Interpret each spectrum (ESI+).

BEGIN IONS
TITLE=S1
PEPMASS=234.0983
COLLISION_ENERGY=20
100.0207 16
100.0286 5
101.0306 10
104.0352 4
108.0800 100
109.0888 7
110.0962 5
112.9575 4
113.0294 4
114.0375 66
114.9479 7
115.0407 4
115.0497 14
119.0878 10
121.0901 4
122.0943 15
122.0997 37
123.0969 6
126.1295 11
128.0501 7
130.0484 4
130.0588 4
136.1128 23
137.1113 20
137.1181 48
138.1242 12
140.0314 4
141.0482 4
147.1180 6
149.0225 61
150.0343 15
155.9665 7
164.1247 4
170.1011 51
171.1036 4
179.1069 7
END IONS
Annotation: Tentative composition C10H20NOS2+. Retention 0.4 min.

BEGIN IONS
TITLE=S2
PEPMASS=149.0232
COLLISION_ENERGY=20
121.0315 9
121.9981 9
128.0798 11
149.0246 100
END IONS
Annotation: The ion is C8H5O3+. Possibly formed in the source. Retention 1.3 min.

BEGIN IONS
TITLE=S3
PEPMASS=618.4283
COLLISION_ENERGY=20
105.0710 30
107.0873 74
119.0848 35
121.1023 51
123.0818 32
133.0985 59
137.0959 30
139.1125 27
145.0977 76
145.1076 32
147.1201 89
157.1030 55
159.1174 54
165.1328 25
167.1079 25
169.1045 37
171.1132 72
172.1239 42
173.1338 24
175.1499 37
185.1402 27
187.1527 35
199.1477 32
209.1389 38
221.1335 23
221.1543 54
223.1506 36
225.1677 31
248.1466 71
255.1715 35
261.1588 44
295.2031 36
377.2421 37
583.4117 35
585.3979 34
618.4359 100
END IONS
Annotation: Small ions: 173.1338 C13H17+, 159.1174 C12H15+, 139.1125 C9H15O+, 123.0818 C8H11O+, 105.0710 C8H9+. Retention 2.0 min.

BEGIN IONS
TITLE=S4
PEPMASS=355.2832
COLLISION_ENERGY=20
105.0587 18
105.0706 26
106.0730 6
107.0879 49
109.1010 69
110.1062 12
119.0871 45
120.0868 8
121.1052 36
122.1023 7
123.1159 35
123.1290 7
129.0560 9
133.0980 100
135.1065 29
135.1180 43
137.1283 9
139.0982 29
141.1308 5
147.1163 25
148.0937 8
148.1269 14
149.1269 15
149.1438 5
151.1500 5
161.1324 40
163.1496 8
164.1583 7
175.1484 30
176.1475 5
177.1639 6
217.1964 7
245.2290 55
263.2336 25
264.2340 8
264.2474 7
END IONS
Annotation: The ion is C21H39O4+. Some main peaks are unassigned, so the spectrum may be mixed. Retention 2.3 min.

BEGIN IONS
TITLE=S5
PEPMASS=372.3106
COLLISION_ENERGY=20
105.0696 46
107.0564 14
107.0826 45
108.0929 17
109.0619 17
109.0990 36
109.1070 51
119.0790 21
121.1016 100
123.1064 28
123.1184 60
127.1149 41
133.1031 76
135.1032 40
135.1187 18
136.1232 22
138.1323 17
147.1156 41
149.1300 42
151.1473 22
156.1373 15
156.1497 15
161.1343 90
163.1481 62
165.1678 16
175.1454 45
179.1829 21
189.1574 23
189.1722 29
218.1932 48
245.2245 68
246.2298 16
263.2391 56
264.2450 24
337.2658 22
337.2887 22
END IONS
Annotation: Tentative composition C21H42NO4+. A better scan would help confirm this. Some main peaks are unassigned, so the spectrum may be mixed. Retention 2.3 min.

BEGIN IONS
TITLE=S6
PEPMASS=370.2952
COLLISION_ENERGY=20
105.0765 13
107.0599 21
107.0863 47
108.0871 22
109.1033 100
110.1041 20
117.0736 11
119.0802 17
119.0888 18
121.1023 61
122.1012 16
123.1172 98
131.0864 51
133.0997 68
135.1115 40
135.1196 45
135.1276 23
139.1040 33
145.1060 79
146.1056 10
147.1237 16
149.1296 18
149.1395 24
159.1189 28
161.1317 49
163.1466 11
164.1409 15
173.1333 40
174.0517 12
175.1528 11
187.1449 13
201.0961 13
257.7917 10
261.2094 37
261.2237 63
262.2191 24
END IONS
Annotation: Peaks explained: 261.2237 C18H29O+, 173.1333 C13H17+, 131.0864 C10H11+, 107.0863 C8H11+. The ion is C21H40NO4+. Some main peaks are unassigned, so the spectrum may be mixed. Retention 2.0 min.

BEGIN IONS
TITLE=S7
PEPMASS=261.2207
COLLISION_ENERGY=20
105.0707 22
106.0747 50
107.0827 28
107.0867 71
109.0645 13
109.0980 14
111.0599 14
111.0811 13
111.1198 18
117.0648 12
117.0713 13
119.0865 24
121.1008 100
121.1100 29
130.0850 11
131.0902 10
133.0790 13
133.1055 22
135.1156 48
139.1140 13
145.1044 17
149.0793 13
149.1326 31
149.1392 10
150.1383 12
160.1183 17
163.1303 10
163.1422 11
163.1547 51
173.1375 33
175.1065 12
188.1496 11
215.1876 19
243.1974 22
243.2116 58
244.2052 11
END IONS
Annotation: Neutral losses: H2O to 243.2116. Peaks explained: 243.2116 C18H27+, 149.1326 C11H17+, 119.0865 C9H11+, 107.0867 C8H11+. The ion is C18H29O+. Some main peaks are unassigned, so the spectrum may be mixed. Retention 2.0 min.

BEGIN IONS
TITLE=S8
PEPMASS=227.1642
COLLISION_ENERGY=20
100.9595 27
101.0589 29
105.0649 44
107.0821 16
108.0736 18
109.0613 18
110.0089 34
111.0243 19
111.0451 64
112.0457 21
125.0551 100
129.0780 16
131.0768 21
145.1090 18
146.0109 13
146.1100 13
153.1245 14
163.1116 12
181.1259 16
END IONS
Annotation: Tentative composition C13H23O3+. This spectrum alone may not be enough to confirm it. Some main peaks are unassigned, so the spectrum may be mixed. Retention 0.9 min.

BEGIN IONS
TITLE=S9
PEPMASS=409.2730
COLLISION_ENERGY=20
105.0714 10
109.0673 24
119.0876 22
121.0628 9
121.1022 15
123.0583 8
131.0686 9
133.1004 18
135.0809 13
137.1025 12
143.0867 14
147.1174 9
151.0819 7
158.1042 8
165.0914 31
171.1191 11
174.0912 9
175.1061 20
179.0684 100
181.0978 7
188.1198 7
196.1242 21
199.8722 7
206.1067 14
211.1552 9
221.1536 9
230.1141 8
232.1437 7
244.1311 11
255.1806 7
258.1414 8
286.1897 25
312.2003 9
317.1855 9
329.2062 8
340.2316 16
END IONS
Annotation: Tentative composition C27H37O3+. Some main peaks are unassigned, so the spectrum may be mixed. Retention 1.5 min.

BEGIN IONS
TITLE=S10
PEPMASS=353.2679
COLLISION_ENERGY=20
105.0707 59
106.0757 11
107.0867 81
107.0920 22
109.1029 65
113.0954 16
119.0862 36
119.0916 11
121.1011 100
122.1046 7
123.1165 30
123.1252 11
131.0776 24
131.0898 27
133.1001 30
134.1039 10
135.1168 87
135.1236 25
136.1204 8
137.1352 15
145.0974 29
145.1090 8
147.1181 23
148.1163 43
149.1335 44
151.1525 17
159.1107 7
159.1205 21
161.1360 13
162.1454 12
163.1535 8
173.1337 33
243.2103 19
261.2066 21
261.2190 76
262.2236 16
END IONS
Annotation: Likely the lipid MG 18:3 (C21H36O4, [M+H]+). Estimated probability 0.81. Retention 2.0 min.

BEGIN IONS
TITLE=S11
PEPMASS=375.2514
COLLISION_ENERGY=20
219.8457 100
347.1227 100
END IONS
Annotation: Tentative composition C21H36NaO4+. This ion alone may not settle the call. Some main peaks are unassigned, so the spectrum may be mixed. Retention 2.0 min.

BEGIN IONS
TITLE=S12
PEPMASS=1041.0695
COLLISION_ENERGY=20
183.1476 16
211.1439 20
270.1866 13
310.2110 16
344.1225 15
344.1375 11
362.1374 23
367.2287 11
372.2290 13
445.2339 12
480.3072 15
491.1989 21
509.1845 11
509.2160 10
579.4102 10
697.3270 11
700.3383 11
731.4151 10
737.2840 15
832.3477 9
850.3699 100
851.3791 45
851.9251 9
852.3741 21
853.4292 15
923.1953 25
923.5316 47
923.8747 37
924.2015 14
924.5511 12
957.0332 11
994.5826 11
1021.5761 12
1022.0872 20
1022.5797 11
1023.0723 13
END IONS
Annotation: Likely multiply charged ion. This ion alone may not settle the call. Estimated probability 0.90. The spectrum may be mixed. Retention 1.9 min.

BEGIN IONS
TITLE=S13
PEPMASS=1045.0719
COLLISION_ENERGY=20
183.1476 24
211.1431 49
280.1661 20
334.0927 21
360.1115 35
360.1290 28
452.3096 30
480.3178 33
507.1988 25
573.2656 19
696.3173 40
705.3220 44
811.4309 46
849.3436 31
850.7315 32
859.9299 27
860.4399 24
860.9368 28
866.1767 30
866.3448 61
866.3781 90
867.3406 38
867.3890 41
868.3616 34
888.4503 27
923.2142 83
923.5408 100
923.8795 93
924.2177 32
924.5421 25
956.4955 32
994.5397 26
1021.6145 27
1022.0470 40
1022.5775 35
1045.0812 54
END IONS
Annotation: Likely multiply charged ion. This ion alone may not settle the call. Estimated probability 0.90. The spectrum may be mixed. Retention 1.8 min.

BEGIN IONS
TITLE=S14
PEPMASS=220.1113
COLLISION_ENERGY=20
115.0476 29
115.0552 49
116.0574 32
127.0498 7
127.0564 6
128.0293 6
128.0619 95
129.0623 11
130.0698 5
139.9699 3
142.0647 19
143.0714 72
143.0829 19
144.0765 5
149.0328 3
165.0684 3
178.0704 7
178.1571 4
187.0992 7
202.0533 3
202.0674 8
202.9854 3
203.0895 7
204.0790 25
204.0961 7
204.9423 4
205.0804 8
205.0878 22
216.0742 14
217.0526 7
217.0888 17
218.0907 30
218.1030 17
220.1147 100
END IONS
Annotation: Neutral losses: C6H6 to 142.0647. Small ions: 115.0552 C9H7+. Retention 1.2 min.

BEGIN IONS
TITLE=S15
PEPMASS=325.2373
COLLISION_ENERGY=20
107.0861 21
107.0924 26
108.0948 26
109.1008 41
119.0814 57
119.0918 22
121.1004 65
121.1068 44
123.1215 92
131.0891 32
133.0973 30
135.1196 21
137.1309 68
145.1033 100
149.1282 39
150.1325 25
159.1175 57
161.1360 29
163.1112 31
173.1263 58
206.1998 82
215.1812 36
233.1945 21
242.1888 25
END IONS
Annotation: Tentative composition C19H33O4+. Some main peaks are unassigned, so the spectrum may be mixed. Retention 1.5 min.

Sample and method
Listed for the study as a whole: Arabidopsis thaliana, Oryza sativa, Solanum melongena, blank sample
Mass spectrometer: Waters XEVO-G2QTOF
Title: A lipidome atlas in MS-DIAL 4 (Plants study)
Repository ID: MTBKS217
